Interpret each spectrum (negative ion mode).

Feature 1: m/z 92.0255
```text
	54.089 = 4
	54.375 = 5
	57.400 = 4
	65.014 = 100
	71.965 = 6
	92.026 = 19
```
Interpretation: C4H2N3-; most likely C4H3N3 as [M-H]-. No structure assigned. Estimated probability 0.94. tR 57.2 min. Energy setting: 37.
Peaks: 65.014 = C3HN2- (HCN lost); 92.026 = C4H2N3- (precursor)

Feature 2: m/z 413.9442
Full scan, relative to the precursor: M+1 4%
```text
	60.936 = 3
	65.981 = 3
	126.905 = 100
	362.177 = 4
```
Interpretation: Likely inorganic or metal-containing ion. Estimated probability 0.65. tR 57.1 min. Energy setting: 37.

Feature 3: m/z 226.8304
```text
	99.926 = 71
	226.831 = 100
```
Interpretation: Likely inorganic or metal-containing ion. Estimated probability 0.65. tR 57.8 min. Energy setting: 37.

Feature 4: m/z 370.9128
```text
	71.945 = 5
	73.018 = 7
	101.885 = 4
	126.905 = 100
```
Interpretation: Likely inorganic or metal-containing ion. Estimated probability 0.65. tR 56.6 min. Energy setting: 37.

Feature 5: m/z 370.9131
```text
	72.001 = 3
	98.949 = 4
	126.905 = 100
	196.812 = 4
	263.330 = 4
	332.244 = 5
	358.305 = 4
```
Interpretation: Likely inorganic or metal-containing ion. Estimated probability 0.65. tR 57.6 min. Energy setting: 37.

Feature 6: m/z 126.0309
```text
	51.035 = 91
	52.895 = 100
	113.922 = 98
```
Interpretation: Best ion formula, uncertain: C4H4N3O2-. Much of the strong signal is not assigned to this ion. The spectrum may be mixed. tR 57.3 min. Energy setting: 37.

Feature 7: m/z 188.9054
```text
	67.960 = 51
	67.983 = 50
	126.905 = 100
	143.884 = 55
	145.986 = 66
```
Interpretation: Likely inorganic or metal-containing ion. Estimated probability 0.65. tR 58.0 min. Energy setting: 37.

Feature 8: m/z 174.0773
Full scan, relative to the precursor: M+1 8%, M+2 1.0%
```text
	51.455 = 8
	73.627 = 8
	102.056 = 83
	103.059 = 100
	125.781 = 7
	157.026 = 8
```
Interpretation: C7H12NO4-; most likely C7H13NO4 as [M-H]-. No structure assigned. Much of the strong signal is not assigned to this ion. tR 56.6 min. Energy setting: 37.

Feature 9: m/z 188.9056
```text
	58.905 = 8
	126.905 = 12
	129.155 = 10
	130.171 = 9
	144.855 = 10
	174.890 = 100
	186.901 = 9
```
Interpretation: Likely inorganic or metal-containing ion. Estimated probability 0.65. tR 57.2 min. Energy setting: 37.

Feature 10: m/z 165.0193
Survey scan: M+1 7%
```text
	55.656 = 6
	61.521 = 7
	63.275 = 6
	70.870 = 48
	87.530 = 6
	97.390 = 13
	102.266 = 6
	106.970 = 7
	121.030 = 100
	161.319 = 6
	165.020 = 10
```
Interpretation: C8H5O4-; most likely C8H6O4 as [M-H]-. No structure assigned. This scan alone may not settle the call. Estimated probability 0.90. tR 57.3 min. Energy setting: 37.
Peaks: 121.030 = C7H5O2- (CO2 lost); 165.020 = C8H5O4- (precursor)

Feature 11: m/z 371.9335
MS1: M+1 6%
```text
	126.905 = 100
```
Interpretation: Likely inorganic or metal-containing ion. Estimated probability 0.65. tR 57.6 min. Energy setting: 37.

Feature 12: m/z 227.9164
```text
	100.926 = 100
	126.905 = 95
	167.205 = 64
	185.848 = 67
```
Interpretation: Likely inorganic or metal-containing ion. Estimated probability 0.65. tR 56.9 min. Energy setting: 37.

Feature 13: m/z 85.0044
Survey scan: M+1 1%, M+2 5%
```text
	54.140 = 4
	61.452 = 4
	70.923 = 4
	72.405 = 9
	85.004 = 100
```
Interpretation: Composition C2HN2O2-; not identified further. This scan alone may not settle the call. tR 57.5 min. Energy setting: 37.

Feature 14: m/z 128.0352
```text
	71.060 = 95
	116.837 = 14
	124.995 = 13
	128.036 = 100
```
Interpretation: Best ion formula, uncertain: C5H6NO3-. Much of the strong signal is not assigned to this ion. The spectrum may be mixed. tR 56.5 min. Energy setting: 37.

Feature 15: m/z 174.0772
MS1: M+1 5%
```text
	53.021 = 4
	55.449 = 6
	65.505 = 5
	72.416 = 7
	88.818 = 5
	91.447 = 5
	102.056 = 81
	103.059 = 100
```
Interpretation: C7H12NO4-; most likely C7H13NO4 as [M-H]-. No structure assigned. Much of the strong signal is not assigned to this ion. tR 57.0 min. Energy setting: 37.

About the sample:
Sample origin: Mus musculus
Instrument: Thermo Q Exactive Plus Orbitrap
Material: primary hepatocytes
Genotype: wild type
Treatment: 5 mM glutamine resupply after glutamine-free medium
Time: 60 min after glutamine
Sample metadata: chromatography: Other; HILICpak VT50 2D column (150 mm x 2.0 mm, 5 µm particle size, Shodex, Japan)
Title: GLS2KO vs WT mouse hepatocytes
